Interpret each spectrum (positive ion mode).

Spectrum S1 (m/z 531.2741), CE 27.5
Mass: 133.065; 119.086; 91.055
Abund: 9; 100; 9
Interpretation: Ranked ion formulas (unconfirmed): C33H39O6+, score 0.87. If C33H39O6+: fragments: 133.065 C9H9O+, 119.086 C9H11+, 91.055 C7H7+.

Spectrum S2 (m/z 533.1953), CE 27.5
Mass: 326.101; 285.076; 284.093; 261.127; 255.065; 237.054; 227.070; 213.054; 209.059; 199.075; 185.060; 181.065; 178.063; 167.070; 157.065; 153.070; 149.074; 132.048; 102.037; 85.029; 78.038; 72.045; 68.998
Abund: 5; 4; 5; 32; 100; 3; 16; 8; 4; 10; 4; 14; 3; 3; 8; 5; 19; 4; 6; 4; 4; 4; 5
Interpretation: Ranked ion formulas (unconfirmed): C26H33N2O8S+, score 0.43.

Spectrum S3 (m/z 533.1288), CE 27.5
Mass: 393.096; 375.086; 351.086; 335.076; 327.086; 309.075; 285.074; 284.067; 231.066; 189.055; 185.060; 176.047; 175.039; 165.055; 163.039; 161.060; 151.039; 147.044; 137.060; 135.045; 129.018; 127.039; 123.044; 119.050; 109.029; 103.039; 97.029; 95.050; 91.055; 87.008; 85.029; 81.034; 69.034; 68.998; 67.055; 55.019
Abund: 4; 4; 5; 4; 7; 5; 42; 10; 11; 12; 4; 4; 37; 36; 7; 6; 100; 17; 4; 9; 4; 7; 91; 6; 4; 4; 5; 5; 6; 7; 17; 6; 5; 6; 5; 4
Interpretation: [M+H]+ of C25H24O13; probably Maackiain-3-O-glucosyl-6''-O-malonate, O=C(O)CC(=O)OCC1OC(Oc2ccc3c(c2)OCC2c4cc5c(cc4OC32)OCO5)C(O)C(O)C1O or a near isomer. Likely class: Isoflavonoids. Estimated probability 0.75.
Candidates for C25H24O13 [M+H]+, with the chance of each: Maackiain-3-O-glucosyl-6''-O-malonate, O=C(O)CC(=O)OCC1OC(Oc2ccc3c(c2)OCC2c4cc5c(cc4OC32)OCO5)C(O)C(O)C1O 75%; other 25%
Annotated peaks: m/z 67.055 C5H7+; m/z 68.998 C3HO2+; m/z 69.034 C4H5O+; m/z 81.034 C5H5O+; m/z 85.029 C4H5O2+; m/z 87.008 C3H3O3+; m/z 91.055 C7H7+; m/z 95.050 C6H7O+; m/z 97.029 C5H5O2+; m/z 103.039 C4H7O3+; m/z 109.029 C6H5O2+; m/z 119.050 C8H7O+; m/z 123.044 C7H7O2+; m/z 127.039 C6H7O3+; m/z 135.045 C8H7O2+; m/z 137.060 C8H9O2+; m/z 147.044 C9H7O2+; m/z 151.039 C8H7O3+; m/z 161.060 C10H9O2+; m/z 163.039 C9H7O3+; m/z 165.055 C9H9O3+; m/z 175.039 C10H7O3+; m/z 189.055 C11H9O3+; m/z 231.066 C13H11O4+; m/z 284.067 C16H12O5+•; m/z 309.075 C18H13O5+; m/z 327.086 C18H15O6+; m/z 335.076 C16H15O8+; m/z 351.086 C20H15O6+; m/z 393.096 C22H17O7+

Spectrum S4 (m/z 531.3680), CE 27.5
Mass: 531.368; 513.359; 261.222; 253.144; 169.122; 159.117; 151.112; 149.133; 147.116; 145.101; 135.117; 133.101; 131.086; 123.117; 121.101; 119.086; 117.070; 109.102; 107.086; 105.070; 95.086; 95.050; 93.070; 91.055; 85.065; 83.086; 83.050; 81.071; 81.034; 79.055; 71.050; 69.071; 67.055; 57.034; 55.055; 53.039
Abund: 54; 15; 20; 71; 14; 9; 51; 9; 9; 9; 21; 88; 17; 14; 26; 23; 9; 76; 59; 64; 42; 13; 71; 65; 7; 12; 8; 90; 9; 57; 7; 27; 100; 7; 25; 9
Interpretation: Likely formula C32H50O6 ([M+H]+, ion C32H51O6+). Estimated probability 0.72.
Annotated peaks: m/z 53.039 C4H5+; m/z 55.055 C4H7+; m/z 57.034 C3H5O+; m/z 67.055 C5H7+; m/z 69.071 C5H9+; m/z 71.050 C4H7O+; m/z 79.055 C6H7+; m/z 81.034 C5H5O+; m/z 81.071 C6H9+; m/z 83.050 C5H7O+; m/z 83.086 C6H11+; m/z 85.065 C5H9O+; m/z 91.055 C7H7+; m/z 93.070 C7H9+; m/z 95.050 C6H7O+; m/z 95.086 C7H11+; m/z 105.070 C8H9+; m/z 107.086 C8H11+; m/z 109.102 C8H13+; m/z 117.070 C9H9+; m/z 119.086 C9H11+; m/z 121.101 C9H13+; m/z 123.117 C9H15+; m/z 131.086 C10H11+; m/z 133.101 C10H13+; m/z 135.117 C10H15+; m/z 145.101 C11H13+; m/z 147.116 C11H15+; m/z 149.133 C11H17+; m/z 151.112 C10H15O+; m/z 159.117 C12H15+; m/z 169.122 C10H17O2+; m/z 253.144 C14H21O4+; m/z 261.222 C18H29O+; m/z 513.359 C32H49O5+ loss of H2O; m/z 531.368 C32H51O6+ (precursor)

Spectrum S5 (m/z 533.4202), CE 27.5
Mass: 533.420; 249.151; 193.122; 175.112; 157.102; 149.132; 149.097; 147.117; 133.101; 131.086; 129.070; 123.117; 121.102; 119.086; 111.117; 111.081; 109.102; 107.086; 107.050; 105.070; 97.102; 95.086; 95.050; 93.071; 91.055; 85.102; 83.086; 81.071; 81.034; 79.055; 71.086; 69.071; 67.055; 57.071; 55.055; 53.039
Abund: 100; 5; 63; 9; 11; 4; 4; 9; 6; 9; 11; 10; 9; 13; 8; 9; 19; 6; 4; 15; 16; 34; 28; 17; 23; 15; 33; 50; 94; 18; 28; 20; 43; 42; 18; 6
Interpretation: Best ion formula, uncertain: C33H57O5+.
Annotated peaks: m/z 53.039 C4H5+; m/z 55.055 C4H7+; m/z 57.071 C4H9+; m/z 67.055 C5H7+; m/z 69.071 C5H9+; m/z 71.086 C5H11+; m/z 79.055 C6H7+; m/z 81.034 C5H5O+; m/z 81.071 C6H9+; m/z 83.086 C6H11+; m/z 85.102 C6H13+; m/z 91.055 C7H7+; m/z 93.071 C7H9+; m/z 95.050 C6H7O+; m/z 95.086 C7H11+; m/z 97.102 C7H13+; m/z 105.070 C8H9+; m/z 107.050 C7H7O+; m/z 107.086 C8H11+; m/z 109.102 C8H13+; m/z 111.081 C7H11O+; m/z 111.117 C8H15+; m/z 119.086 C9H11+; m/z 121.102 C9H13+; m/z 123.117 C9H15+; m/z 129.070 C10H9+; m/z 131.086 C10H11+; m/z 133.101 C10H13+; m/z 147.117 C11H15+; m/z 149.097 C10H13O+; m/z 149.132 C11H17+; m/z 157.102 C12H13+; m/z 175.112 C12H15O+; m/z 193.122 C12H17O2+; m/z 533.420 C33H57O5+ (precursor)

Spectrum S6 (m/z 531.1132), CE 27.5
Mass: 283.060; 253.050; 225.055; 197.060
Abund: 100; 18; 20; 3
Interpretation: [M+H]+ of C25H22O13; a weak lead is O=C(O)CC(=O)OCC1OC(Oc2ccc3c(=O)c(-c4ccc5c(c4)OCO5)coc3c2)C(O)C(O)C1O or something close to it. Likely class: Isoflavonoids. Estimated probability 0.70.
Candidates for C25H22O13 [M+H]+, with the chance of each: O=C(O)CC(=O)OCC1OC(Oc2ccc3c(=O)c(-c4ccc5c(c4)OCO5)coc3c2)C(O)C(O)C1O 70%; other 30%
Annotated peaks: m/z 225.055 C14H9O3+; m/z 253.050 C15H9O4+; m/z 283.060 C16H11O5+

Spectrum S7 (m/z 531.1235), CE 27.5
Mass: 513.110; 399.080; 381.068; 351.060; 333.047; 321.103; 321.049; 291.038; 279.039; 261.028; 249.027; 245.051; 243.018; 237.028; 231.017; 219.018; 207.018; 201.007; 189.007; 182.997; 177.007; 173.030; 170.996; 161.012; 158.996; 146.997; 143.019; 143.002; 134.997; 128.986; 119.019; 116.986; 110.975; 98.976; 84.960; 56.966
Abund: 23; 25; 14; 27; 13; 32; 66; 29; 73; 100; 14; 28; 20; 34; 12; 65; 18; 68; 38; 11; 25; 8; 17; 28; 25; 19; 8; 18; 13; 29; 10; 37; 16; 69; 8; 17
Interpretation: Neutral losses: C5H8O4 to 399.080, C6H12O6 to 351.060, C12H20O10 to 207.018.

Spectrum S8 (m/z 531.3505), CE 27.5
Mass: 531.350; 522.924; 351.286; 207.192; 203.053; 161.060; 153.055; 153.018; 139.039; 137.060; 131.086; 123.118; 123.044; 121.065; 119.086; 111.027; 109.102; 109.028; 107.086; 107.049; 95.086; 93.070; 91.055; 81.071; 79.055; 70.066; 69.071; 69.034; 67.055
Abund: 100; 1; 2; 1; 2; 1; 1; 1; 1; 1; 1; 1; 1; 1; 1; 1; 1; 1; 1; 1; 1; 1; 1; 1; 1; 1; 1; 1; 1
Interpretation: Neutral losses: C6H12O6 to 351.286. Small ions: 153.055 C8H9O3+, 139.039 C7H7O3+, 137.060 C8H9O2+, 131.086 C10H11+, 123.044 C7H7O2+, 121.065 C8H9O+, 109.102 C8H13+, 109.028 C6H5O2+, 107.086 C8H11+, 107.049 C7H7O+, 95.086 C7H11+, 93.070 C7H9+, 91.055 C7H7+. Possible markers: 91.055 (benzyl or tropylium).

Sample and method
Study organism: Indigofera bungeana
Instrument: Q Exactive
Study: Reference metabolome of Indigofera bungeana, several tissues, redundant spectra removed
